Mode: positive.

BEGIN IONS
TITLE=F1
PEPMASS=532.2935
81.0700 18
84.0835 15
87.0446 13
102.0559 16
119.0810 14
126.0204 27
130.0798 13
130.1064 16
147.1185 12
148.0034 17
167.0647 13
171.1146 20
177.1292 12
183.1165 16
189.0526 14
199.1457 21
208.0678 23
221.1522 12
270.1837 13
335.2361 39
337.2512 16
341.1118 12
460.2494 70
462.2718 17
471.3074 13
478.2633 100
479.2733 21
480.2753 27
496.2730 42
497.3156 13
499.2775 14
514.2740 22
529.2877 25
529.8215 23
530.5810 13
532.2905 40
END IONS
Losses from the precursor: 2 H2O to 496.2730, 3 H2O to 478.2633. Ion formula C26H46NO8S+; adduct and structure open. Elutes at 222 s.

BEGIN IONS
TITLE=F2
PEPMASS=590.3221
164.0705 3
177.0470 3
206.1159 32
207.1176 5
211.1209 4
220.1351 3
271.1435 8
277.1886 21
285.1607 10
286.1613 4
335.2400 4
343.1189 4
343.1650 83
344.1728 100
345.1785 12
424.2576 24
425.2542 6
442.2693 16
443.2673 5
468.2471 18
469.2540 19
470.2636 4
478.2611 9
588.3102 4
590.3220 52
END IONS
Tentative composition C34H44N3O6+. Estimated probability 0.57. Elutes at 223 s.
Structure candidates for C34H43N3O6 [M+H]+, most likely first: O=C(CCc1ccc(O)cc1)NCCCCN(CCCNC(=O)CCc1ccc(O)cc1)C(=O)CCc1ccc(O)cc1 (in silico) (0.14); other (0.86)

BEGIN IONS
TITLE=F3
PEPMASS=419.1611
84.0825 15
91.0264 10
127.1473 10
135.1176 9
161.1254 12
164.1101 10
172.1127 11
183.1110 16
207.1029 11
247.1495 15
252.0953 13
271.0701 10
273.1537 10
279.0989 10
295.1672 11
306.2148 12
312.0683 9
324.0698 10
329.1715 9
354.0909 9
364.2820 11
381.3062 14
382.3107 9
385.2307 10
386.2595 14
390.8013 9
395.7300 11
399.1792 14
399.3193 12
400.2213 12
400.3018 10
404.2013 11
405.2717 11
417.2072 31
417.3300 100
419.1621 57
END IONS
Ion formula C19H28N2NaO5S+; adduct and structure open. This ion alone may not settle the call. Some main peaks are unassigned, so the spectrum may be mixed. Elutes at 223 s.

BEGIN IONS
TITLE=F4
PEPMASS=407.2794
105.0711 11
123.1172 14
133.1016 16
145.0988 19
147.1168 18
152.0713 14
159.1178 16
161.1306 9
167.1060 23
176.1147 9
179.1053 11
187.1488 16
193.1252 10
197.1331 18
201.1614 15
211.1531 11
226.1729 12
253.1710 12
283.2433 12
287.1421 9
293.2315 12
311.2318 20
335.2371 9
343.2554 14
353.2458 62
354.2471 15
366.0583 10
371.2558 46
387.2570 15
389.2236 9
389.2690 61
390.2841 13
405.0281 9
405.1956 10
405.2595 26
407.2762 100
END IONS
Losses from the precursor: H2O to 389.2690. Ion formula C24H39O5+; adduct and structure open. Elutes at 224 s.

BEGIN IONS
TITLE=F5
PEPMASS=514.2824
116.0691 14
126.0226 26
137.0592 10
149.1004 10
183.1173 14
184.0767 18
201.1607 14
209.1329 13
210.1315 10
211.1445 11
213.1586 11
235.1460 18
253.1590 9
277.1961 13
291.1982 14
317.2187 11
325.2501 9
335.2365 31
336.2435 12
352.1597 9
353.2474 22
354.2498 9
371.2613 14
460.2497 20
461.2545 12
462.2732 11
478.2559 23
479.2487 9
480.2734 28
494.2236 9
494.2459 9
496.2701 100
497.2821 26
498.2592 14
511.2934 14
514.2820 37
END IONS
Losses from the precursor: 3 H2O to 460.2497. Likely formula C26H43NO7S ([M+H]+, ion C26H44NO7S+). Class: Steroids and steroid derivatives. Estimated probability 0.75. Elutes at 224 s.
Structure candidates for C26H43NO7S [M+H]+, most likely first: 7-oxo-taurodeoxycholate, CC(CCC(=O)NCCS(=O)(=O)O)C1CCC2C3C(=O)CC4CC(O)CCC4(C)C3CC(O)C12C (0.19); other (0.81)

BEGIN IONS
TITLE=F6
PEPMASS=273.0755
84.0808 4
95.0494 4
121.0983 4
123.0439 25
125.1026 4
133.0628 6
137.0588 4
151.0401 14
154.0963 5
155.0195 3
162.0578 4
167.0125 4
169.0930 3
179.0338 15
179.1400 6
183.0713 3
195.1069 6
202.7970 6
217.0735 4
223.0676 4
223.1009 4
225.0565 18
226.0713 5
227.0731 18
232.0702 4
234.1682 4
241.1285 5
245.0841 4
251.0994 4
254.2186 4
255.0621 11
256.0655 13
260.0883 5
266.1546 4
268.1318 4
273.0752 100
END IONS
Low-mass fragments fit 123.0439 C7H7O2+, 95.0494 C6H7O+, 84.0808 C5H10N+. Formula: undetermined. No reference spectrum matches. Elutes at 225 s.

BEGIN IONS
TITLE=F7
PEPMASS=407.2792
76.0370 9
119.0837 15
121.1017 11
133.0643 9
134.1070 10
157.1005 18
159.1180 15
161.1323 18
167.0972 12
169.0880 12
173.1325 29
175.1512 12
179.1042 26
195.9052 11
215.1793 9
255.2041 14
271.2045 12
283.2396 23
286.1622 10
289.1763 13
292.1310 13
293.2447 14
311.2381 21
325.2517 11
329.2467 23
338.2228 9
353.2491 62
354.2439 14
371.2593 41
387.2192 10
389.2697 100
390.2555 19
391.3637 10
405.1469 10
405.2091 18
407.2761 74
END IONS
Losses from the precursor: H2O to 389.2697. Low-mass fragments fit 173.1325 C13H17+, 161.1323 C12H17+, 157.1005 C12H13+. Formula: undetermined. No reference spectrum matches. Elutes at 225 s.

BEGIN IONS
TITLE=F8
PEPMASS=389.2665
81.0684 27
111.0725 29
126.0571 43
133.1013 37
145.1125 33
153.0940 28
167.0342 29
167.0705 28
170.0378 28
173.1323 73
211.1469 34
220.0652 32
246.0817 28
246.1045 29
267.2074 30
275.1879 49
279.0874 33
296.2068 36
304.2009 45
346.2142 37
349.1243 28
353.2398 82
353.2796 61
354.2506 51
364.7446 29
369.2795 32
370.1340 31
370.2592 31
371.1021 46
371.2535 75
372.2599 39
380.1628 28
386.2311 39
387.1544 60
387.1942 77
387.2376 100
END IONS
Tentative composition C24H37O4+. This scan alone may not settle the call. Elutes at 225 s.

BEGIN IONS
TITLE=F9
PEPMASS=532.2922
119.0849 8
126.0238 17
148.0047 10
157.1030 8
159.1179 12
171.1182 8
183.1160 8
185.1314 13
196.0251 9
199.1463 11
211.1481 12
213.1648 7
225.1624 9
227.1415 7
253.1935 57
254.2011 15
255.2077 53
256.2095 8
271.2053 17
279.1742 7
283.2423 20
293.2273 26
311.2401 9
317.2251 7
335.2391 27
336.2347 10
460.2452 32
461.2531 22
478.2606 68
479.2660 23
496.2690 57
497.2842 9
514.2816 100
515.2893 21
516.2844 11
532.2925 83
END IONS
Losses from the precursor: H2O to 514.2816, 3 H2O to 478.2606. Likely formula C26H45NO8S ([M+H]+, ion C26H46NO8S+). Elutes at 226 s.

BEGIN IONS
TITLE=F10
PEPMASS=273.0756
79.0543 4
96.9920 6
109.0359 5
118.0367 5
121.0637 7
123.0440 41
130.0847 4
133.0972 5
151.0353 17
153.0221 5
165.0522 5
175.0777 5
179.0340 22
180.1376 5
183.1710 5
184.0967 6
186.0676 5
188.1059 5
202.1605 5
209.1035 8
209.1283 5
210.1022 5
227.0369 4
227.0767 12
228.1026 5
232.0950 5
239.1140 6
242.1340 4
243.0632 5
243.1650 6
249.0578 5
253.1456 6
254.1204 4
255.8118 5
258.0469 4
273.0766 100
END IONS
Ion formula C15H13O5+; adduct and structure open. Elutes at 226 s.

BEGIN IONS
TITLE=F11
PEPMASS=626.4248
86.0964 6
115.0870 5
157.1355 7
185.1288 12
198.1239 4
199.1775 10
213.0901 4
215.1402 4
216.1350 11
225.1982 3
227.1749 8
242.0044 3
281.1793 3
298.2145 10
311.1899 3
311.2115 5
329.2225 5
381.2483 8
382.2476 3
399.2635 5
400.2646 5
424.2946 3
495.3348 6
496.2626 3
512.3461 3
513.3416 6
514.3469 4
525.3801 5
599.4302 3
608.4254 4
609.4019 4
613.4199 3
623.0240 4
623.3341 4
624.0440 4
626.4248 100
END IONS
Low-mass fragments fit 115.0870 C5H11N2O+, 86.0964 C5H12N+. Formula: undetermined. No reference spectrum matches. Elutes at 227 s.

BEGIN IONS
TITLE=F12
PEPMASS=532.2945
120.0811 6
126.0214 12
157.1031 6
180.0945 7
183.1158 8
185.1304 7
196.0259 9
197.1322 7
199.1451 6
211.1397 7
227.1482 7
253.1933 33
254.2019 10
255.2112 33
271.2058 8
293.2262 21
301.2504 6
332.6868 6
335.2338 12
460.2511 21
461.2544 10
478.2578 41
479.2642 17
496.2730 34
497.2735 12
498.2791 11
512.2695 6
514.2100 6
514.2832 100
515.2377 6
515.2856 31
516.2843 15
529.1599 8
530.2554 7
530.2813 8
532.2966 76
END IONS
Losses from the precursor: H2O to 514.2832, 2 H2O to 496.2730. Low-mass fragments fit 120.0811 C8H10N+. Formula: undetermined. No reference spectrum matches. Elutes at 228 s.

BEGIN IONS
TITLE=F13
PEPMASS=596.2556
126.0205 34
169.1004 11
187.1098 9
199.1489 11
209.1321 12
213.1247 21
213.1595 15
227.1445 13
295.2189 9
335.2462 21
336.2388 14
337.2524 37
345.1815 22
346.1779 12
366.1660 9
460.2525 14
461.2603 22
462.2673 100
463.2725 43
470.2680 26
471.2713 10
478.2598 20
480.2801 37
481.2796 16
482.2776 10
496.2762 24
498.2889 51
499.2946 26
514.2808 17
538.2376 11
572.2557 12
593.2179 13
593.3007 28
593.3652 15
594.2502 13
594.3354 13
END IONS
Tentative composition C26H46NO10S2+. Class: Steroids and steroid derivatives. Estimated probability 0.89. Elutes at 230 s.
Structure candidates for C26H45NO10S2 [M+H]+, most likely first: 3-Sulfocholyltaurine, CC(CCC(=O)NCCS(=O)(=O)O)C1CCC2C3C(O)CC4CC(OS(=O)(=O)O)CCC4(C)C3CC(O)C12C (0.19); CC(CCC(=O)NCCS(=O)(=O)O)C1CCC2C3C(OS(=O)(=O)O)CC4CC(O)CCC4(C)C3CC(O)C12C (0.10); CC(CCC(=O)NCCS(=O)(=O)O)C1CCC2C3C(OS(=O)(=O)O)C(O)C4CC(O)CCC4(C)C3CCC12C (0.07); other (0.64)

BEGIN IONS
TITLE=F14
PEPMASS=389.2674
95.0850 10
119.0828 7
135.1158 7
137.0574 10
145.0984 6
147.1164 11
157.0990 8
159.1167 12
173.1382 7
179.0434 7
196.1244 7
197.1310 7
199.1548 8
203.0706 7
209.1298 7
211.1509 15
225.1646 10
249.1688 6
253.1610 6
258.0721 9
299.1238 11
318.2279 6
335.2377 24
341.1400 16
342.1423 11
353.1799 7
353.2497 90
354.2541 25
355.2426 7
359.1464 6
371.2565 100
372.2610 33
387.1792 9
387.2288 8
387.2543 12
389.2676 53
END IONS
Losses from the precursor: H2O to 371.2565. Ion formula C24H37O4+; adduct and structure open. This scan alone may not settle the call. Elutes at 231 s.

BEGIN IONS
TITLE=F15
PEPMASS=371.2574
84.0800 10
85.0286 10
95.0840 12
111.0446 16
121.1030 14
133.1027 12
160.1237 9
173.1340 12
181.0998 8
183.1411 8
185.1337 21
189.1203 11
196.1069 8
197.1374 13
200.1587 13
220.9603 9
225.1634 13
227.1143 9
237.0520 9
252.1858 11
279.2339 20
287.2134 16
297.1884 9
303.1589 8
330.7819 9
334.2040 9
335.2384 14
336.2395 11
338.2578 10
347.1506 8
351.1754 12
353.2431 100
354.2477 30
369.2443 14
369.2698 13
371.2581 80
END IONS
Tentative composition C24H35O3+. Elutes at 231 s.

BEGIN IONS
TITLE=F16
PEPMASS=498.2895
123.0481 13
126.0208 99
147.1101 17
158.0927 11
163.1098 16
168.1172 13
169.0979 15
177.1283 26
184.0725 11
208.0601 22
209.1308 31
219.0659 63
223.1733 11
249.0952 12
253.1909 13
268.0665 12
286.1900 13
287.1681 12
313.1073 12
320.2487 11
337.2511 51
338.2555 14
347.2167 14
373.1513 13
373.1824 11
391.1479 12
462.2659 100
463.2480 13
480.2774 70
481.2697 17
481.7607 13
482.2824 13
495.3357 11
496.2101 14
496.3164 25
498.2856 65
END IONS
Tentative composition C26H44NO6S+. Possibly formed in the source. Elutes at 232 s.

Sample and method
Source: Mus musculus
Mass spectrometer: maXis
Run details: treatment: poly I:C, Streptococcus; material: feces
Dataset: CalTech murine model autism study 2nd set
